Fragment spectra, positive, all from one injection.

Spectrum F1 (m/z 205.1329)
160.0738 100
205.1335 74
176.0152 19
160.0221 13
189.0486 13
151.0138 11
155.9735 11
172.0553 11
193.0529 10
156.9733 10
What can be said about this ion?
Best ion formula, uncertain: C12H17N2O+. This scan alone may not settle the call. Some main peaks are unassigned, so the spectrum may be mixed. It comes off at 53 s.

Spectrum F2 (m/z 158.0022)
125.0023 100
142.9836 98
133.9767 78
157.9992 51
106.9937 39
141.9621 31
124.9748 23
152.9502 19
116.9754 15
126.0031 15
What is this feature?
Reads as inorganic or metal-containing ion. Estimated probability 0.80. It comes off at 48 s.

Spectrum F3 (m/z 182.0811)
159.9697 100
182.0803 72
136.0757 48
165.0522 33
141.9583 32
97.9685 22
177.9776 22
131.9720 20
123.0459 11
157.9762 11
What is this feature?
The ion is C9H12NO3+. This scan alone may not settle the call. Some main peaks are unassigned, so the spectrum may be mixed. It comes off at 28 s.

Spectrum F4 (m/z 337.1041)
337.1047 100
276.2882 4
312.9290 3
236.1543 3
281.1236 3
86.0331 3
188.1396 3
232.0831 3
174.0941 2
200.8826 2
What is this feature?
Best ion formula, uncertain: C18H18NaO5+. Another ion of the same compound would help confirm this. It comes off at 63 s.

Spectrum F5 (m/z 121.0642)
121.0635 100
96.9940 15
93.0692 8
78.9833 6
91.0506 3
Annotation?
The ion is C8H9O+. This scan alone may not settle the call. It comes off at 30 s.

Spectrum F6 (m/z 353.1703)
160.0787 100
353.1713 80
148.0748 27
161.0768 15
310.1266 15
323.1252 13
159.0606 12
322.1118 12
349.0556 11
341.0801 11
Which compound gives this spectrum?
The ion is C17H25N2O6+. This scan alone may not settle the call. It comes off at 37 s.

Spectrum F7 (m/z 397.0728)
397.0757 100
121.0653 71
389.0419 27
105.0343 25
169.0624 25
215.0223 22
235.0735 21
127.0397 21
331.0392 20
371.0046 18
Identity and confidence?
Best ion formula, uncertain: C15H18NaO11+. This scan alone may not settle the call. It comes off at 70 s.

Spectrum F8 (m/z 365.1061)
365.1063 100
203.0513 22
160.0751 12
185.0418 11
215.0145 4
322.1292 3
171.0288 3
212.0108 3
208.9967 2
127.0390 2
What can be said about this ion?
Best ion formula, uncertain: C12H22NaO11+. This scan alone may not settle the call. Estimated probability 0.83. It comes off at 19 s.

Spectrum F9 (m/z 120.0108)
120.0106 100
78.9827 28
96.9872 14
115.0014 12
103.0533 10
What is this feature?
The ion is C3H6NO2S+. This scan alone may not settle the call. It comes off at 42 s.

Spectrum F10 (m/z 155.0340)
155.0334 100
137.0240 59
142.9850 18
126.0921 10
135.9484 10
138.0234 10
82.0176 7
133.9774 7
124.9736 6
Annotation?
The ion is C7H7O4+. This scan alone may not settle the call. It comes off at 65 s.

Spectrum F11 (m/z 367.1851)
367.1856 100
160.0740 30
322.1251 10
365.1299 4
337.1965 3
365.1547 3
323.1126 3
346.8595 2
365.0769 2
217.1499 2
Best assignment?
C18H27N2O6+; most likely C18H26N2O6 as [M+H]+. No structure assigned. This scan alone may not settle the call. Estimated probability 0.92. It comes off at 43 s.
Structure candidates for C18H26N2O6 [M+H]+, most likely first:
  CN(C)CCc1c[nH]c2ccc(OC3OC(CO)C(O)C(O)C3O)cc12, p=48%
  CN(C)CCc1c[nH]c2cc(OC3OC(CO)C(O)C(O)C3O)ccc12, p=17%
  not listed, p=35%

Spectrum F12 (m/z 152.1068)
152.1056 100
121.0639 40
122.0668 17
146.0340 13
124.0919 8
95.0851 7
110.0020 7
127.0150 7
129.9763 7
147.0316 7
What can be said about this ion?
The ion is C9H14NO+. It comes off at 35 s.

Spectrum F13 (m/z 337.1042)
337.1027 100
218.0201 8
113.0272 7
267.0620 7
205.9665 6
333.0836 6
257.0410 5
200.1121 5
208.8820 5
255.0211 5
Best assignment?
Best ion formula, uncertain: C16H21N2O2S2+. This scan alone may not settle the call. It comes off at 29 s.

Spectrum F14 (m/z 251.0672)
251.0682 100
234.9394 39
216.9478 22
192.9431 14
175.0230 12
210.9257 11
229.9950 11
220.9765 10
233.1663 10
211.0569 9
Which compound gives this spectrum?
The ion is C14H12NaO3+. Another ion of the same compound would help confirm this. Some main peaks are unassigned, so the spectrum may be mixed. It comes off at 27 s.

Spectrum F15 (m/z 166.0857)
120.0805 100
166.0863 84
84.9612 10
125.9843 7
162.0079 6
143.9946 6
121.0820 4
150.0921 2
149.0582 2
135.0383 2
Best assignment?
Phenylalanine, NC(Cc1ccccc1)C(=O)O; C9H11NO2, [M+H]+. No standard was run. This scan alone may not settle the call. Estimated probability 0.92. It comes off at 44 s.
Structure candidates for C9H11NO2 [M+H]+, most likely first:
  Phenylalanine, NC(Cc1ccccc1)C(=O)O, p=92%
  not listed, p=8%

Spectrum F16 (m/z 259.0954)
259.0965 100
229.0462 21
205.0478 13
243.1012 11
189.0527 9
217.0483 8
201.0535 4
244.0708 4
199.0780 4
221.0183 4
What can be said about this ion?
Main product ions: 217.0483 C12H9O4+, 205.0478 C11H9O4+, 189.0527 C11H9O3+. Best ion formula, uncertain: C15H15O4+. It comes off at 24 s.

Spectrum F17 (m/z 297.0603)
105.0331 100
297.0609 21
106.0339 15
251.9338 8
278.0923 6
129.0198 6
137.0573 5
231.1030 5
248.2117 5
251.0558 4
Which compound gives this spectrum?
C13H13O8+; most likely C13H12O8 as [M+H]+. No structure assigned. This scan alone may not settle the call. Estimated probability 0.72. It comes off at 70 s.
Structure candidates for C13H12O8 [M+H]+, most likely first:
  2-(2-benzoyloxy-2-oxoethyl)-2-hydroxybutanedioic acid, O=C(O)CC(O)(CC(=O)OC(=O)c1ccccc1)C(=O)O, p=8%
  2-benzoyloxypropane-1,2,3-tricarboxylic acid, O=C(O)CC(CC(=O)O)(OC(=O)c1ccccc1)C(=O)O, p=5%
  not listed, p=87%

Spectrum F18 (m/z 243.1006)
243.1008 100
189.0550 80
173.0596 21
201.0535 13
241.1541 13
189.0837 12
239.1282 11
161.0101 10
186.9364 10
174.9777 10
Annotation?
Best ion formula, uncertain: C15H15O3+. Estimated probability 0.84. It comes off at 33 s.
Structure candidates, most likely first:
  Auraptenol, C=C(C)C(O)Cc1c(OC)ccc2ccc(=O)oc12 as [M+H-H2O]+, p=9%
  Meranzin, COc1ccc2ccc(=O)oc2c1CC(O)C(C)(C)O as [M+H-2H2O]+, p=3%
  not listed, p=88%

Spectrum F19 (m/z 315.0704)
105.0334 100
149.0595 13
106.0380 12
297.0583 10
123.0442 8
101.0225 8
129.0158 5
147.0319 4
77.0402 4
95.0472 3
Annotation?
[M+H]+ of C13H14O9; best candidate, uncertain: 2-benzoyloxy-3,4,5-trihydroxyhexanedioic acid, O=C(OC(C(=O)O)C(O)C(O)C(O)C(=O)O)c1ccccc1. Estimated probability 0.64. It comes off at 68 s.
Structure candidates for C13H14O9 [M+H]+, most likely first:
  2-benzoyloxy-3,4,5-trihydroxyhexanedioic acid, O=C(OC(C(=O)O)C(O)C(O)C(O)C(=O)O)c1ccccc1, p=64%
  not listed, p=36%

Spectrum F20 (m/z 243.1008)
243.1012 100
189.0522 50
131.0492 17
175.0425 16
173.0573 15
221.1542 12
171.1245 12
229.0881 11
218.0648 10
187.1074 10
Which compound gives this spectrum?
Best ion formula, uncertain: C15H15O3+. It comes off at 64 s.

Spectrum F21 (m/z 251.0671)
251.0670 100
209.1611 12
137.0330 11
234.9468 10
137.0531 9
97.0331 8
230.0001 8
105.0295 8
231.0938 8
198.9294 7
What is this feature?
The ion is C14H12NaO3+. Another ion of the same compound would help confirm this. It comes off at 60 s.

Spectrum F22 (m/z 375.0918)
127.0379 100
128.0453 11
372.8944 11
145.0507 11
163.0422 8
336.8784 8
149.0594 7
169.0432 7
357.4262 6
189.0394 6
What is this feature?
Best ion formula, uncertain: C15H19O11+. This scan alone may not settle the call. Estimated probability 0.82. It comes off at 48 s.

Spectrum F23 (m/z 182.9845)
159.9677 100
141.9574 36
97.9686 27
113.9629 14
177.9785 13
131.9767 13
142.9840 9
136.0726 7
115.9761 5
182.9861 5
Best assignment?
Reads as inorganic or metal-containing ion. Estimated probability 0.80. It comes off at 29 s.

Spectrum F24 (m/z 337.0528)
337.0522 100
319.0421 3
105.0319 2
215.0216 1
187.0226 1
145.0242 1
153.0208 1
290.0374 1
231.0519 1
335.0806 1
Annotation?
Best ion formula, uncertain: C13H14NaO9+. Estimated probability 0.63. It comes off at 70 s.
Structure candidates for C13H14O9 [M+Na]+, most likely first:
  Norbergenin, O=C1OC2C(OC(CO)C(O)C2O)c2c1cc(O)c(O)c2O, p=38%
  not listed, p=62%

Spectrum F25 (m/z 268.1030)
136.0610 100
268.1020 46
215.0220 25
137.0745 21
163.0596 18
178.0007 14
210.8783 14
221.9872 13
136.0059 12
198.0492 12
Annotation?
C10H14N5O4+; most likely C10H13N5O4 as [M+H]+. No structure assigned. This scan alone may not settle the call. Estimated probability 0.87. It comes off at 27 s.
Structure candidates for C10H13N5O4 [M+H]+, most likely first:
  Adenosine, Nc1ncnc2c1ncn2C1OC(CO)C(O)C1O, p=19%
  2-(hydroxymethyl)-5-(2-imino-1H-purin-9-yl)oxolane-3,4-diol, N=c1nc2c(c[nH]1)ncn2C1OC(CO)C(O)C1O, p=3%
  not listed, p=78%

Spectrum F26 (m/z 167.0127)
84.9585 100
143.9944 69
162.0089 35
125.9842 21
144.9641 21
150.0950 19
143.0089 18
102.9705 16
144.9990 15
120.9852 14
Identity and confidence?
Reads as inorganic or metal-containing ion. Estimated probability 0.80. It comes off at 53 s.

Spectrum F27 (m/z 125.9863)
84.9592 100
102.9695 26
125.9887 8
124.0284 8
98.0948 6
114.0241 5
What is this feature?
Reads as calcium adduct ion (CaC3H4NO2+). This scan alone may not settle the call. Estimated probability 0.87. It comes off at 34 s.

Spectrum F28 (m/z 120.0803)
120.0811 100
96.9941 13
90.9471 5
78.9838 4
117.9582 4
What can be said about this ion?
Best ion formula, uncertain: C8H10N+. Possibly formed in the source. It comes off at 45 s.

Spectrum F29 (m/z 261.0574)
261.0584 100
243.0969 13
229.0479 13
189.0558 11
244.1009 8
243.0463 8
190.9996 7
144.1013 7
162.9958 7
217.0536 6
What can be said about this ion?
Best ion formula, uncertain: C8H14NaO8+. Another ion of the same compound would help confirm this. It comes off at 21 s.

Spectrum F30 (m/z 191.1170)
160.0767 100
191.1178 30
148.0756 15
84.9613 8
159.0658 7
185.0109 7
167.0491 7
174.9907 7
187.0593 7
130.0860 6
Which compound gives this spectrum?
[M+H]+ of C11H14N2O, probably N-Methylserotonin, CNCCc1c[nH]c2ccc(O)cc12. Likely class: Indoles and derivatives. This scan alone may not settle the call. Estimated probability 0.72. It comes off at 48 s.
Structure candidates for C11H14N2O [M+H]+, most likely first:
  N-Methylserotonin, CNCCc1c[nH]c2ccc(O)cc12, p=72%
  not listed, p=28%

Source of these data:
Organism: Citrus sinensis
MS platform: maXis 4G
Preparation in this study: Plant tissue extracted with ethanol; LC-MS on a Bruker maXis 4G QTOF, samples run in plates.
Material: Budwood
Strain: Parson Brown
Hlb disease rating: 3.5
Health: Sick
Genotype: rootstock: Sour Orange
Data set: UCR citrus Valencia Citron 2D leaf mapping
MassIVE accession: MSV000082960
